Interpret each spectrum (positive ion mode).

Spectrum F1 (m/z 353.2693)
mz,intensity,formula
79.056,165,
81.071,194,C6H9+
91.055,218,C7H7+
93.070,423,C7H9+
95.087,242,C7H11+
105.070,218,C8H9+
107.085,336,C8H11+
119.089,272,
121.101,841,C9H13+
131.086,670,C10H11+
133.100,226,
135.082,196,C9H11O+
135.117,333,C10H15+
145.101,671,C11H13+
147.118,304,C11H15+
149.097,318,C10H13O+
159.116,532,
173.133,460,C13H17+
177.164,325,C13H21+
243.211,999,C18H27+
244.215,247,
261.221,670,C18H29O+
Result: Ion C21H37O4+, likely [M+H]+ of C21H36O4; structure open. RT 472 s.

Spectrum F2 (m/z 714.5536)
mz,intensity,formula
233.227,42,C17H29+
250.253,112,C17H32N+
262.254,999,C18H32N+
263.257,206,
272.259,56,C16H34NO2+
280.264,140,C18H34NO+
504.479,64,C33H62NO2+
516.479,242,C34H62NO2+
517.482,92,
518.493,63,C34H64NO2+
534.490,192,C34H64NO3+
535.493,77,
696.543,78,C40H74NO8+
Result: Tentatively the lipid HexCer 34:2;O3 (C40H75NO9, [M+H]+). RT 598 s.

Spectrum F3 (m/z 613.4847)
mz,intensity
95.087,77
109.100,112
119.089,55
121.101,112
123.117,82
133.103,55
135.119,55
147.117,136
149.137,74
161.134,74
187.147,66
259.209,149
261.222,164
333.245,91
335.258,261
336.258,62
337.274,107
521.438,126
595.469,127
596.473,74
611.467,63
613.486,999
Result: Ion C39H65O5+, likely [M+H]+ of C39H64O5; structure open. RT 611 s.

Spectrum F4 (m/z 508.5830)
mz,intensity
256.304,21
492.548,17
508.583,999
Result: Best ion formula, uncertain: C35H74N+. A better scan would help confirm this. RT 624 s.

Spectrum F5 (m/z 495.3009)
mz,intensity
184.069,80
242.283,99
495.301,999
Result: Composition C29H45NaO3P+; not identified further. This ion alone may not settle the call. RT 590 s.

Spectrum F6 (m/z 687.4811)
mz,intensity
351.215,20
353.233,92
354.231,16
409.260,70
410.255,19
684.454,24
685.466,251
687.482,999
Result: Best ion formula, uncertain: C39H68NaO8+. RT 534 s.

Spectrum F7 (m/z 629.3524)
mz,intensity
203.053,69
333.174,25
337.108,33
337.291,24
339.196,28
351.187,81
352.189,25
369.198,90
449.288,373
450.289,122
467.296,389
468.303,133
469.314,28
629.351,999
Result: Ion C30H54NaO12+, likely [M+Na]+ of C30H54O12; structure open. RT 445 s.

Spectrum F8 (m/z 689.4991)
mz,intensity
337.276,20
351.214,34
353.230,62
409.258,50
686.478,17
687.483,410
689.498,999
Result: Best ion formula, uncertain: C39H70NaO8+. RT 550 s.

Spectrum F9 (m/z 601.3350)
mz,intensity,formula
98.985,43,H4O4P+
155.011,122,C3H8O5P+
341.306,999,C21H41O3+
342.309,235,
Result: Likely the lipid LPI 18:0 (C27H53O12P, [M+H]+). RT 448 s.

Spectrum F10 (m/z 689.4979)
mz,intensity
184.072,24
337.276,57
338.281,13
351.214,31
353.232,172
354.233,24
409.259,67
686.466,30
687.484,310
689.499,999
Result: Best ion formula, uncertain: C39H70NaO8+. RT 547 s.

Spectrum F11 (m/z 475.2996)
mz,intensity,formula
145.029,178,
177.055,473,
178.058,60,
251.047,935,C12H12O4P+
252.048,171,
307.109,938,C16H20O4P+
308.113,201,
363.173,999,C20H28O4P+
364.177,251,
365.179,64,
419.238,94,
420.237,49,
Result: Tentatively bis(2,4-ditert-butylphenyl) hydrogen phosphate, CC(C)(C)c1ccc(OP(=O)(O)Oc2ccc(C(C)(C)C)cc2C(C)(C)C)c(C(C)(C)C)c1 (C28H43O4P, [M+H]+). RT 502 s.
Chance of each structure for C28H43O4P [M+H]+: bis(2,4-ditert-butylphenyl) hydrogen phosphate, CC(C)(C)c1ccc(OP(=O)(O)Oc2ccc(C(C)(C)C)cc2C(C)(C)C)c(C(C)(C)C)c1: 0.55; other: 0.45

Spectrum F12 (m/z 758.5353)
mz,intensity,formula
184.073,269,C5H15NO4P+
261.221,52,
265.254,45,C18H33O+
308.295,41,C20H38NO+
317.247,71,C21H33O2+
339.290,44,C21H39O3+
599.504,999,C39H67O4+
600.508,451,
601.511,102,
615.497,72,
Result: Best ion formula, uncertain: C41H77NO9P+. RT 572 s.

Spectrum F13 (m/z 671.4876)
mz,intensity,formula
247.131,44,C13H20NaO3+
307.152,40,C15H24NaO5+
335.220,87,C18H32NaO4+
337.274,65,C21H37O3+
391.248,49,
418.271,146,C23H39NaO5+•
431.279,111,
502.361,47,
531.368,133,
555.404,59,C33H56NaO5+
583.399,999,C34H56NaO6+
584.401,346,
585.406,56,
613.483,62,
653.479,239,C39H66NaO6+
654.482,129,C39H67NaO6+•
671.488,410,precursor
Result: Best ion formula, uncertain: C39H68NaO7+. RT 622 s.

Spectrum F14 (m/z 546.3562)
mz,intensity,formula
86.097,49,C5H12N+
104.108,219,C5H14NO+
124.998,73,
146.980,63,
184.074,999,C5H15NO4P+
185.076,41,
339.290,62,C21H39O3+
363.294,40,
475.211,40,
485.270,44,
528.353,54,
546.354,247,precursor
Result: Likely the lipid LPC 20:3 (C28H52NO7P, [M+H]+). RT 428 s.

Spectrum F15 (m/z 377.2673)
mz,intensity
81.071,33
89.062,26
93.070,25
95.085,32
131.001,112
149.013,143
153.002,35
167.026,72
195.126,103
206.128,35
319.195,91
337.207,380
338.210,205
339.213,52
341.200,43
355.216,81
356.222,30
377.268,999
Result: Composition C21H38NaO4+; not identified further. This ion alone may not settle the call. RT 491 s.

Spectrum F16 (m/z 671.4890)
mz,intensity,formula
313.276,8,C19H37O3+
333.203,8,C18H30NaO4+
335.220,107,C18H32NaO4+
336.222,19,
337.238,29,C20H33O4+
337.277,20,
338.234,5,
338.276,13,
339.286,5,C19H40NaO3+
391.247,51,C21H36NaO5+
392.254,15,
393.262,15,C21H38NaO5+
531.373,8,
573.485,13,C35H66NaO4+
575.493,10,
577.507,5,
668.458,30,
669.338,9,
669.469,117,
669.931,15,
671.488,999,precursor
Result: Best ion formula, uncertain: C39H68NaO7+. RT 602 s.

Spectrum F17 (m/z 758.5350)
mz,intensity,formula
135.118,44,C10H15+
184.074,235,C5H15NO4P+
261.222,63,C18H29O+
317.249,69,C21H33O2+
339.291,53,C21H39O3+
597.490,89,C39H65O4+
598.492,48,
599.506,999,C39H67O4+
600.509,460,
601.512,86,
615.500,150,C39H67O5+
616.501,59,
Result: Best ion formula, uncertain: C41H77NO9P+. RT 574 s.

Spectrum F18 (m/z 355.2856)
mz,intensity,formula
81.070,421,C6H9+
93.070,184,C7H9+
95.086,680,C7H11+
105.071,138,C8H9+
107.086,254,C8H11+
109.102,684,C8H13+
119.085,199,C9H11+
121.102,299,C9H13+
123.117,360,C9H15+
133.101,335,C10H13+
135.117,190,C10H15+
137.132,146,
147.118,375,C11H15+
149.132,249,C11H17+
161.133,371,C12H17+
163.148,220,C12H19+
175.148,282,C13H19+
245.226,583,C18H29+
263.237,840,C18H31O+
264.243,134,
337.276,204,
355.285,999,precursor
Result: Ion C21H39O4+, likely [M+H]+ of C21H38O4; structure open. RT 491 s.

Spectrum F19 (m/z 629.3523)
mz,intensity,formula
203.054,315,
337.105,46,
449.289,239,C24H42NaO6+
450.289,66,
467.299,967,C24H44NaO7+
468.302,287,
629.351,999,precursor
Result: [M+Na]+ of C30H54O12; a weak lead is CCCCCCCCC=CCCCCCCCC(=O)OCC1OC(OC2(CO)OC(CO)C(O)C2O)C(O)C(O)C1O or something close to it. RT 442 s.
Chance of each structure for C30H54O12 [M+Na]+: CCCCCCCCC=CCCCCCCCC(=O)OCC1OC(CO)(OC2OC(CO)C(O)C(O)C2O)C(O)C1O: 0.12; CCCCCCCCC=CCCCCCCCC(=O)OCC1OC(OC2OC(CO)C(O)C(O)C2O)C(O)C(O)C1O: 0.06; CCCCCCCCC=CCCCCCCCC(=O)OC1C(O)C(CO)OC1(CO)OC1OC(CO)C(O)C(O)C1O: 0.06; CCCCCCCCC=CCCCCCCCC(=O)OCC1OC(OC2(CO)OC(CO)C(O)C2O)C(O)C(O)C1O: 0.06; CCCCCCCCC=CCCCCCCCC(=O)OCC1(OC2OC(CO)C(O)C(O)C2O)OC(CO)C(O)C1O: 0.04; other: 0.66

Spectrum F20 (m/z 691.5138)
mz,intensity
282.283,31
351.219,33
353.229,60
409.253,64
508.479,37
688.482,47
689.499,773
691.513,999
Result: Best ion formula, uncertain: C39H72NaO8+. A better scan would help confirm this. RT 574 s.

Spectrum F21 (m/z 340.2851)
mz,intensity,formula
83.087,69,
95.086,93,C7H11+
97.100,84,
109.101,178,C8H13+
119.086,84,C9H11+
123.115,94,
133.100,151,
137.097,93,C9H13O+
142.159,498,C9H20N+
147.115,150,
154.123,283,C9H16NO+
161.133,89,C12H17+
172.134,196,C9H18NO2+
263.235,120,
280.264,836,C18H34NO+
281.266,109,
283.265,292,C18H35O2+
298.276,999,C18H36NO2+
299.278,245,
322.271,123,
338.209,69,
340.285,815,precursor
Result: Ion C20H38NO3+, likely [M+H]+ of C20H37NO3; structure open. Likely class: Fatty Acyls. RT 476 s.

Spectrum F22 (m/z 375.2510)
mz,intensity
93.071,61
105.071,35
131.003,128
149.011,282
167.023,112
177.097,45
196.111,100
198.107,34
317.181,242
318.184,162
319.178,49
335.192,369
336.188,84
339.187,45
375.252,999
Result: Composition C21H36NaO4+; not identified further. This ion alone may not settle the call. Some main peaks are unassigned, so the spectrum may be mixed. RT 470 s.

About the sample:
Source given for the study: food metagenome
Acquired on: maXis
Study design: Untargeted LC-MS/MS foodomics survey of many different foods (plants, meats, fish, teas, nuts) extracted with ethanol. Each sample is a different food item, so the design is a catalogue of food types rather than an intervention.
Sample metadata: material: pine nut, Trader Joe's; dry toasted; method: C18 RP-UHPLC, positive mode, Bruker maXis Impact; extract: ethanol; food type: Pine_nuts_Pignolias; setting: food
Title: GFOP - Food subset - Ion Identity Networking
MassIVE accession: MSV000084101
